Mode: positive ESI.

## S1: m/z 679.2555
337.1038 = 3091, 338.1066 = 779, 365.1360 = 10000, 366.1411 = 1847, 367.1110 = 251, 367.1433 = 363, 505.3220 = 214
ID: No annotation. RT = 348 s

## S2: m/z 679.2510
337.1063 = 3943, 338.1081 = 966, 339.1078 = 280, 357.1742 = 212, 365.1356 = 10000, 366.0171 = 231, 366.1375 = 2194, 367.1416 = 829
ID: Candidate ion formulas, none certain: C38H40NaO10+, score 0.08. RT = 340 s

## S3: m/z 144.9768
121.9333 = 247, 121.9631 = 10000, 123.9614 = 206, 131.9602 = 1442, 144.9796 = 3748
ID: Likely inorganic or metal-containing ion. RT = 336 s

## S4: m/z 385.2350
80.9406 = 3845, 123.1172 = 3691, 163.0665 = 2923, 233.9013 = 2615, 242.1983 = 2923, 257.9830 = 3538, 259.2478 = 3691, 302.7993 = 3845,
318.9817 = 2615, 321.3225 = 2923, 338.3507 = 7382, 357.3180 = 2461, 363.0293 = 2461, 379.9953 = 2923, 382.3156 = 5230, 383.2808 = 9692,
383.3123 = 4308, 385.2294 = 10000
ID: The ion is C22H34NaO4+. Another ion of the same compound would help confirm this. RT = 336 s

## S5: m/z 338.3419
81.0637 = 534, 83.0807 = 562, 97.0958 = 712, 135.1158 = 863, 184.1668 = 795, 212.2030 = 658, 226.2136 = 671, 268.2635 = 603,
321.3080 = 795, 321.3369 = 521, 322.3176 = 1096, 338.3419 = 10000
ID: Ion formula probably C22H44NO+. RT = 355 s

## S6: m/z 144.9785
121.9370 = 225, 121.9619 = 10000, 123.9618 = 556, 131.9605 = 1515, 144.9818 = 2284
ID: Likely inorganic or metal-containing ion. RT = 329 s

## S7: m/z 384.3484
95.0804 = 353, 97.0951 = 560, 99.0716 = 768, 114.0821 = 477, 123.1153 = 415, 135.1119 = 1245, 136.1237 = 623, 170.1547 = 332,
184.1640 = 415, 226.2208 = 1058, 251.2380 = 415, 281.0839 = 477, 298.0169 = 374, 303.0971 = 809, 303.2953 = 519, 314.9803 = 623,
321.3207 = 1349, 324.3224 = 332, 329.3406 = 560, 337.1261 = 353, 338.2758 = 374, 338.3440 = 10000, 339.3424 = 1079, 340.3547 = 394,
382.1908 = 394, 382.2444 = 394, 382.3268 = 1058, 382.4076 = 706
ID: The ion is C23H46NO3+. This scan alone may not settle the call. RT = 330 s

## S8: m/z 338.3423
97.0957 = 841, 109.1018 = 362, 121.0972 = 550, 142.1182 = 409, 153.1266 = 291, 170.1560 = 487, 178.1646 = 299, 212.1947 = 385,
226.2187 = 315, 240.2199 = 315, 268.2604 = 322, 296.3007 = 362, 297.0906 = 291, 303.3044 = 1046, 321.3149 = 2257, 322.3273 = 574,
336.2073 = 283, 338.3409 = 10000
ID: Tentatively the lipid FA 22:1 amide (C22H43NO, [M+H]+). RT = 357 s

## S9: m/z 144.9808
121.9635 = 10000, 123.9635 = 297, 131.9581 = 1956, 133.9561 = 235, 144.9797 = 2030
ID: Likely inorganic or metal-containing ion. This scan alone may not settle the call. RT = 315 s

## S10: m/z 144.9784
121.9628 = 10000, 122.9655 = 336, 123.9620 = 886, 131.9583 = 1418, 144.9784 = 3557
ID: Likely inorganic or metal-containing ion. This scan alone may not settle the call. RT = 348 s

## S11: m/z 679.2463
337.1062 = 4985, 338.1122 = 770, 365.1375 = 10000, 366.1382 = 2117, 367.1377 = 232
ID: Unassigned. RT = 335 s

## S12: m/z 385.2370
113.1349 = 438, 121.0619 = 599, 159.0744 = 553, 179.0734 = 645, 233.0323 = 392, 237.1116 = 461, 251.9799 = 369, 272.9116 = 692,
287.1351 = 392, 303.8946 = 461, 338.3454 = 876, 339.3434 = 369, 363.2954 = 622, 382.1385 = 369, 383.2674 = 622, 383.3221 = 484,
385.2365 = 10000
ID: The ion is C22H34NaO4+. Another ion of the same compound would help confirm this. RT = 337 s

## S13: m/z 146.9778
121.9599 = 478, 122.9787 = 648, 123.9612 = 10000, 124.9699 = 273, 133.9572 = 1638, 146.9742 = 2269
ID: Likely inorganic or metal-containing ion. This scan alone may not settle the call. RT = 331 s

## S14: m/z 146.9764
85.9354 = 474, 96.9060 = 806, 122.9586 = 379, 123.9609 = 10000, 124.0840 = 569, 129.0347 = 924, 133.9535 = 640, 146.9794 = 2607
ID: Likely inorganic or metal-containing ion. RT = 320 s

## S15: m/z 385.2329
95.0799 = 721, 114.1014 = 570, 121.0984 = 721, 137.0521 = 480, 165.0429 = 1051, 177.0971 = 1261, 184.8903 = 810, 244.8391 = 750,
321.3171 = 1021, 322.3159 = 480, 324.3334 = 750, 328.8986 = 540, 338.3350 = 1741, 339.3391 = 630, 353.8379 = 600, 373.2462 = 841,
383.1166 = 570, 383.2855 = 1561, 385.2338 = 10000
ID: Ion formula probably C22H34NaO4+. Another ion of the same compound would help confirm this. RT = 338 s

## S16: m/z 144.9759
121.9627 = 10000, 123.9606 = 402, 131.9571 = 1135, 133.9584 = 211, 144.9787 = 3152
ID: Likely inorganic or metal-containing ion. RT = 321 s

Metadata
Mass spectrometer: maXis
Run details: run type: blank
Dataset: DrugMetabolism
Repository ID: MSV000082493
